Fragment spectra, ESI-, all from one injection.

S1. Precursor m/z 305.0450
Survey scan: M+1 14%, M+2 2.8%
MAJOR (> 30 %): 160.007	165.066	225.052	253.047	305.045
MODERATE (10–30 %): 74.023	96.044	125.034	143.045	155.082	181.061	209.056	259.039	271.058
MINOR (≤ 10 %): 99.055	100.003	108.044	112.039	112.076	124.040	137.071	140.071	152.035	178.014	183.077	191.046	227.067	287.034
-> Ranked ion formulas (unconfirmed): C10H13N2O7S- (91% of fragment height); C10H15N2O5P2- (95% of fragment height). Under C10H13N2O7S-: fragments: 287.034 C10H11N2O6S-, 227.067 C9H11N2O5-, 191.046 C9H7N2O3-, 183.077 C8H11N2O3-, 181.061 C8H9N2O3-, 165.066 C8H9N2O2-, 160.007 C5H6NO3S-, 155.082 C7H11N2O2-, 152.035 C7H6NO3-, 143.045 C5H7N2O3-, 140.071 C7H10NO2-, 137.071 C7H9N2O-, 125.034 C5H5N2O2-, 124.040 C6H6NO2-, 112.076 C6H10NO-, 112.039 C5H6NO2-, 108.044 C6H6NO-, 100.003 C3H2NO3-, 99.055 C4H7N2O-, 96.044 C5H6NO-, 74.023 C2H4NO2-. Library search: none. Retention 515 s. CE 30.

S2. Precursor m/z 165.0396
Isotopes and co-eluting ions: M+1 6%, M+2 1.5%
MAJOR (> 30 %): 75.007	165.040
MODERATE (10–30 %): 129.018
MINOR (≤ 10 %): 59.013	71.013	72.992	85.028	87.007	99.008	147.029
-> [M-H]- of C5H10O6, probably Xylonic acid, O=C(O)C(O)C(O)C(O)CO. Retention 516 s. CE 30.
Peaks:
- 165.040 = precursor
- 147.029 = C5H7O5- (H2O lost)
- 129.018 = C5H5O4- (2 H2O lost)
- 75.007 = C2H3O3- (C3H6O3 lost)
- 59.013 = C2H3O2- acetate or sugar cross-ring ion
Possible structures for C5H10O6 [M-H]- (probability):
- Xylonic acid, O=C(O)C(O)C(O)C(O)CO: 78%
- something else: 22%

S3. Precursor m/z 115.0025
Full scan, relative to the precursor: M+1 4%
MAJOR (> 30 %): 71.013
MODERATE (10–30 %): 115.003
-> Ion C4H3O4-, likely [M-H]- of C4H4O4; structure open. A better scan would help confirm this. Retention 516 s. CE 30.
Peaks:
- 115.003 = precursor
- 71.013 = C3H3O2- (CO2 lost)
Possible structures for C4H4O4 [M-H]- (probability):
- Fumaric acid, O=C(O)C=CC(=O)O: 10%
- something else: 90%

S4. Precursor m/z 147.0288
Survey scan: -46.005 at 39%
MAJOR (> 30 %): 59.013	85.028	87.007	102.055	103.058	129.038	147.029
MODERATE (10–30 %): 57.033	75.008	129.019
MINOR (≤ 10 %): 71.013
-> The ion is C5H7O5-. A better scan would help confirm this. Retention 518 s. CE 30.

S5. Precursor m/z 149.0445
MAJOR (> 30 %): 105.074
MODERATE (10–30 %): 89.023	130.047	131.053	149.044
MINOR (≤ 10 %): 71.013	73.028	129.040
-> Best ion formula, uncertain: C5H9O5-. A better scan would help confirm this. Some main peaks are unassigned, so the spectrum may be mixed. The spectrum may be mixed. Retention 519 s. CE 30.

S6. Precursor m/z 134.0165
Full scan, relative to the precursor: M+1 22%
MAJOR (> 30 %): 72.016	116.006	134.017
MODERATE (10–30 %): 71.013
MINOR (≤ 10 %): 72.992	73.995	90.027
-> Mass differences fit H2O to 116.006. Formula: undetermined. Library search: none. Retention 520 s. CE 30.

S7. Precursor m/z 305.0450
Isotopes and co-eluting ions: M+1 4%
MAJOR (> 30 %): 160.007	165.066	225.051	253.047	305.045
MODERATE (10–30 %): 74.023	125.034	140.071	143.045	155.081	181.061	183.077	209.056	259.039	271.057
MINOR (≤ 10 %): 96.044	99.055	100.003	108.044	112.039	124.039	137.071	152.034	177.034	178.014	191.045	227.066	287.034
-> Best ion formula, uncertain: C10H13N2O7S-. Retention 520 s. CE 30.
Peaks:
- 305.045 = precursor
- 259.039 = C9H11N2O5S- (CH2O2 lost)
- 227.066 = C9H11N2O5- (CH2O2S lost)
- 191.045 = C9H7N2O3- (CH6O4S lost)
- 183.077 = C8H11N2O3- (C2H2O4S lost)
- 181.061 = C8H9N2O3- (C2H4O4S lost)
- 177.034 = C5H9N2O3S- (C5H4O4 lost)
- 165.066 = C8H9N2O2- (C2H4O5S lost)
- 160.007 = C5H6NO3S- (C5H7NO4 lost)
- 155.081 = C7H11N2O2- (C3H2O5S lost)
- 152.034 = C7H6NO3- (C3H7NO4S lost)
- 143.045 = C5H7N2O3- (C5H6O4S lost)
- 140.071 = C7H10NO2- (C3H3NO5S lost)
- 137.071 = C7H9N2O- (C3H4O6S lost)
- 125.034 = C5H5N2O2- (C5H8O5S lost)
- 124.039 = C6H6NO2- (C4H7NO5S lost)
- 112.039 = C5H6NO2- (C5H7NO5S lost)
- 108.044 = C6H6NO- (C4H7NO6S lost)
- 100.003 = C3H2NO3-
- 99.055 = C4H7N2O-
- 96.044 = C5H6NO-
- 74.023 = C2H4NO2-

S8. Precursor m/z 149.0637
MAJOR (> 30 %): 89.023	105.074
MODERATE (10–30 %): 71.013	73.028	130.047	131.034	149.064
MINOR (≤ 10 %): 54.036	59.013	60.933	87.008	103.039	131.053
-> Mass differences fit CO2 to 105.074. Small ions: 73.028 C3H5O2-. Formula: undetermined. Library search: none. The spectrum may be mixed. Retention 522 s. CE 30.

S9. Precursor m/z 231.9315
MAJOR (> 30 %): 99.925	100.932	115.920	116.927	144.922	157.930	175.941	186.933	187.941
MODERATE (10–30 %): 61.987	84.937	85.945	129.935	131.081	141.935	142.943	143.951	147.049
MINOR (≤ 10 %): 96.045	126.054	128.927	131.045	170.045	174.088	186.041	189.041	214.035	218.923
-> Reads as inorganic or metal-containing ion. Retention 524 s. CE 30.

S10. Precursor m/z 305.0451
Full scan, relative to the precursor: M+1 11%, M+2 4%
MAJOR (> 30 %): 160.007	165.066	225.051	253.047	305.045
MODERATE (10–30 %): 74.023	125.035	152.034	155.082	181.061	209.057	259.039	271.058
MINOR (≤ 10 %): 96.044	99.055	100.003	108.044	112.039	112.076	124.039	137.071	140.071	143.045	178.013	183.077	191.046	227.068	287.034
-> Best ion formula, uncertain: C10H13N2O7S-. Retention 524 s. CE 30.

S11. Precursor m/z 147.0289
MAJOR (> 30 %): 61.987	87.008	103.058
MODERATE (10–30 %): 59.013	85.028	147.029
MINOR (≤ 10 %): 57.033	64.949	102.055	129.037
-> The ion is C5H7O5-. Some main peaks are unassigned, so the spectrum may be mixed. The spectrum may be mixed. Retention 525 s. CE 30.

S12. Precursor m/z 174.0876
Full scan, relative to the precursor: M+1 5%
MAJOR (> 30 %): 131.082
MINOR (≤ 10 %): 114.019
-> [M-H]- of C6H13N3O3, probably Citrulline, NC(=O)NCCCC(N)C(=O)O. Retention 525 s. CE 30.
Peaks:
- 131.082 = C5H11N2O2- (HNCO lost)
- 114.019 = C4H4NO3- (C2H8N2 lost)
Possible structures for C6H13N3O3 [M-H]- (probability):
- Citrulline, NC(=O)NCCCC(N)C(=O)O: 78%
- something else: 22%

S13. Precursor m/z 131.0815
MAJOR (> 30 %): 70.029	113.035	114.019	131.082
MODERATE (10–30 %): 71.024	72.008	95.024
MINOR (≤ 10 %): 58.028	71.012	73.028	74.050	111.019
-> The ion is C5H11N2O2-. The spectrum may be mixed. Retention 526 s. CE 30.

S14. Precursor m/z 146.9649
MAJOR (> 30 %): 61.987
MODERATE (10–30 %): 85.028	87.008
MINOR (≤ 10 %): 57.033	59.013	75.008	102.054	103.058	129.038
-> Formula: undetermined. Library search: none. The spectrum may be mixed. Retention 526 s. CE 30.

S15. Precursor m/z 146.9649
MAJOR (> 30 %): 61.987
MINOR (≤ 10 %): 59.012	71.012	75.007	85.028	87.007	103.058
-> Formula: undetermined. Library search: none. Retention 530 s. CE 30.

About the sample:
Species: Arabidopsis thaliana
MS platform: Thermo Q Exactive HF hybrid Orbitrap
Method: HILIC amide, negative mode
Material: plant tissue
Project: Arabidopsis Nit1 knockout metabolomics
Accession: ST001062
